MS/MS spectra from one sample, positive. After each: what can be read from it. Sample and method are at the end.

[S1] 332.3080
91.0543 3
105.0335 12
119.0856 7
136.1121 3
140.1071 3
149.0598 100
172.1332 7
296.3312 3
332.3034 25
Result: By mass alone: 119.0856 C9H11+. No formula scored well. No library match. RT = 10.0 min

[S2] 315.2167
81.0701 55 C6H9+
83.0493 23 C5H7O+
93.0700 13 C7H9+
95.0856 62 C7H11+
101.0598 42 C5H9O2+
105.0336 21 C7H5O+
109.1013 21 C8H13+
111.0441 90 C6H7O2+
115.0755 30 C6H11O2+
121.1013 15 C9H13+ (loss of C8H18O5)
129.0547 75 C6H9O3+ (loss of C11H22O2)
137.1327 17 C10H17+ (loss of C7H14O5)
143.0704 18 C7H11O3+ (loss of C10H20O2)
147.0654 22 C6H11O4+ (loss of C11H20O)
149.0599 100 C9H9O2+ (loss of C8H22O3)
161.0812 19 C7H13O4+ (loss of C10H18O)
270.2427 14
297.1851 19
Result: C17H31O5+; most likely C17H30O5 as [M+H]+. No structure assigned. RT = 10.0 min

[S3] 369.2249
83.0859 2
89.0598 35 C4H9O2+
91.0541 2
95.0855 3
101.0962 3
107.0855 3
109.1012 3
112.9999 6
135.0441 7 C8H7O2+
145.1224 15 C8H17O2+
154.1229 4
155.1264 2
161.0964 3
172.1337 2
242.1302 2
257.1151 16
337.1987 100 C17H30NaO5+ (loss of CH4O)
369.2258 66 C18H34NaO6+ precursor
Result: Ion formula probably C18H34NaO6+. This scan alone may not settle the call. RT = 10.0 min

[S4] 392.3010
81.0701 17 C6H9+
85.0649 22 C5H9O+
95.0492 21 C6H7O+
95.0857 20 C7H11+
107.0855 21 C8H11+
113.0597 35 C6H9O2+
127.0754 49 C7H11O2+
135.1172 23 C10H15+
137.0598 100 C8H9O2+
149.0235 38
150.0266 21
153.1276 37 C10H17O+
163.0757 18 C10H11O2+
171.1381 34 C10H19O2+
265.1800 25
283.1906 49
328.2486 27 C18H34NO4+ (loss of C2H8O2)
374.2840 25
Result: Ion formula probably C20H42NO6+. RT = 9.9 min

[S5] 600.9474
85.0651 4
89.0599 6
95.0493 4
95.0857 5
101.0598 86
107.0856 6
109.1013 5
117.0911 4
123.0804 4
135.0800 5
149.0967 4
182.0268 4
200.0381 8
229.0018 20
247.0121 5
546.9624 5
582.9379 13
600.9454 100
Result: Neutral losses: H2O to 582.9379. By mass alone: 149.0967 C10H13O+, 117.0911 C6H13O2+, 109.1013 C8H13+, 107.0856 C8H11+, 101.0598 C5H9O2+, 95.0857 C7H11+, 89.0599 C4H9O2+, 85.0651 C5H9O+. No formula scored well. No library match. RT = 9.9 min

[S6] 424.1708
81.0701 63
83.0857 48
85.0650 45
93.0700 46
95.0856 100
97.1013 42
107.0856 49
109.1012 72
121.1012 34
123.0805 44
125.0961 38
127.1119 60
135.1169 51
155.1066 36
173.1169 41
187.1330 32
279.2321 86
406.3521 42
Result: By mass alone: 173.1169 C9H17O3+, 155.1066 C9H15O2+, 135.1169 C10H15+, 127.1119 C8H15O+, 125.0961 C8H13O+, 123.0805 C8H11O+, 121.1012 C9H13+, 109.1012 C8H13+, 107.0856 C8H11+, 97.1013 C7H13+, 95.0856 C7H11+, 93.0700 C7H9+, 85.0650 C5H9O+, 83.0857 C6H11+, 81.0701 C6H9+. No formula scored well. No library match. RT = 10.1 min

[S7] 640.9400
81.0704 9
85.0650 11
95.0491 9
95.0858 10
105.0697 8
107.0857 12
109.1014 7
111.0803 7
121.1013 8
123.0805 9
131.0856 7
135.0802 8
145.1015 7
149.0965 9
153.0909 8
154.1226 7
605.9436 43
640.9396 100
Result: By mass alone: 154.1226 C9H16NO+, 149.0965 C10H13O+, 145.1015 C11H13+, 135.0802 C9H11O+, 131.0856 C10H11+, 123.0805 C8H11O+, 121.1013 C9H13+, 111.0803 C7H11O+, 109.1014 C8H13+, 107.0857 C8H11+, 105.0697 C8H9+, 95.0858 C7H11+, 95.0491 C6H7O+, 85.0650 C5H9O+, 81.0704 C6H9+. No formula scored well. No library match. RT = 9.9 min

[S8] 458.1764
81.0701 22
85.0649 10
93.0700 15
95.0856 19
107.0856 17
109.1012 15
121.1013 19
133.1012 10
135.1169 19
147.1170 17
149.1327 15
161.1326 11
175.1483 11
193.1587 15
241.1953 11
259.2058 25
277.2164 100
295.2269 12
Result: By mass alone: 161.1326 C12H17+, 149.1327 C11H17+, 147.1170 C11H15+, 135.1169 C10H15+, 133.1012 C10H13+, 121.1013 C9H13+, 109.1012 C8H13+, 107.0856 C8H11+, 95.0856 C7H11+, 93.0700 C7H9+, 85.0649 C5H9O+, 81.0701 C6H9+. Formula candidates: C21H33NO6PS+, score 0.09. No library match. RT = 10.0 min

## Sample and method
Source given for the study: environmental samples
MS platform: Q Exactive
Preparation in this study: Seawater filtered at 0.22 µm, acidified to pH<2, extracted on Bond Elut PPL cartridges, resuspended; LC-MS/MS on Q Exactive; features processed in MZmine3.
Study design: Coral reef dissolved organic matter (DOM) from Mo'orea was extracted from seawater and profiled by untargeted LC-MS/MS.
Method: Q Exactive LC-MS/MS, PPL extract
Setting: coral reef, Mo'orea
Material: seawater DOM (PPL extract)
Dataset: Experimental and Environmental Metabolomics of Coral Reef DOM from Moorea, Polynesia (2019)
